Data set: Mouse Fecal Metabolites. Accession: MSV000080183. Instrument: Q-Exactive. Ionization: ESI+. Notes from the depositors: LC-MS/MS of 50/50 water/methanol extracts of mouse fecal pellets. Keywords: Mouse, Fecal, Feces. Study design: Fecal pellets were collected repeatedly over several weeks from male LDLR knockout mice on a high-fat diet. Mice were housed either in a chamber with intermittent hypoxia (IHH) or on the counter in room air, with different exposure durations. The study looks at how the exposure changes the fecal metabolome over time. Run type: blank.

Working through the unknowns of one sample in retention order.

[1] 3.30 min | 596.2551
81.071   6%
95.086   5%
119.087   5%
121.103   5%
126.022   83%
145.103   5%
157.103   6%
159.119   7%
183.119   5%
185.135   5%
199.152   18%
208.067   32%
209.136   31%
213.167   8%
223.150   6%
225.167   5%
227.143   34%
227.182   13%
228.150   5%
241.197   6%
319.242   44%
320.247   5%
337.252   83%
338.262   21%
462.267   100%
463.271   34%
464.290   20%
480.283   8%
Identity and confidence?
Tentatively 3-Sulfocholyltaurine, CC(CCC(=O)NCCS(=O)(=O)O)C1CCC2C3C(O)CC4CC(OS(=O)(=O)O)CCC4(C)C3CC(O)C12C or a related isomer (C26H45NO10S2, [M+H]+). Likely class: Steroids and steroid derivatives. Confidence 0.52.
Peaks:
  m/z 337.252 C24H33O+
  m/z 319.242 C24H31+
  m/z 227.182 C14H27S+
  m/z 227.143 C16H19O+
  m/z 213.167 C13H25S+
  m/z 209.136 C13H21S+
  m/z 199.152 C12H23S+
  m/z 157.103 C12H13+
  m/z 126.022 C2H8NO3S+
  m/z 121.103 C9H13+
  m/z 119.087 C9H11+
  m/z 95.086 C7H11+
  m/z 81.071 C6H9+
Chance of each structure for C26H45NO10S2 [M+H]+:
  3-Sulfocholyltaurine, CC(CCC(=O)NCCS(=O)(=O)O)C1CCC2C3C(O)CC4CC(OS(=O)(=O)O)CCC4(C)C3CC(O)C12C 40%
  CC(CCC(=O)NCCS(=O)(=O)O)C1CCC2C3C(OS(=O)(=O)O)CC4CC(O)CCC4(C)C3CC(O)C12C 13%
  CC(CCC(=O)NCCS(=O)(=O)O)C1CCC2C3C(OS(=O)(=O)O)C(O)C4CC(O)CCC4(C)C3CCC12C 6%
  something else 41%

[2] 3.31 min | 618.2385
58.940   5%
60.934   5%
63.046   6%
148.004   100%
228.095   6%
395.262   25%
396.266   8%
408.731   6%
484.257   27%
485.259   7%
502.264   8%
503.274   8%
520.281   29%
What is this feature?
Ion formula probably C26H45NNaO10S2+. Confidence 0.71.
Chance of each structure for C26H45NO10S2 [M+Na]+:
  3-Sulfocholyltaurine, CC(CCC(=O)NCCS(=O)(=O)O)C1CCC2C3C(O)CC4CC(OS(=O)(=O)O)CCC4(C)C3CC(O)C12C 14%
  CC(CCC(=O)NCCS(=O)(=O)O)C1CCC2C3C(OS(=O)(=O)O)C(O)C4CC(O)CCC4(C)C3CCC12C 4%
  CC(CCC(=O)NCCS(=O)(=O)O)C1CCC2C3C(OS(=O)(=O)O)CC4CC(O)CCC4(C)C3CC(O)C12C 4%
  something else 78%

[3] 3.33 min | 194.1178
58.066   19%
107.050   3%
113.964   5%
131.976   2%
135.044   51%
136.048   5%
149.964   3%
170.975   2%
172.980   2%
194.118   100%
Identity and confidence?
Likely formula C11H15NO2 ([M+H]+, ion C11H16NO2+). This scan alone may not settle the call. Confidence 0.91.
Peaks:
  m/z 194.118 C11H16NO2+ (precursor)
  m/z 135.044 C8H7O2+ (C3H9N lost)
  m/z 107.050 C7H7O+ (C4H9NO lost)
  m/z 58.066 C3H8N+ (C8H8O2 lost)
Chance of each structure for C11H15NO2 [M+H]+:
  2-phenyl-2-(propylamino)acetic acid, CCCNC(C(=O)O)c1ccccc1 42%
  Butyl 4-aminobenzoate, CCCCOC(=O)c1ccc(N)cc1 3%
  something else 55%
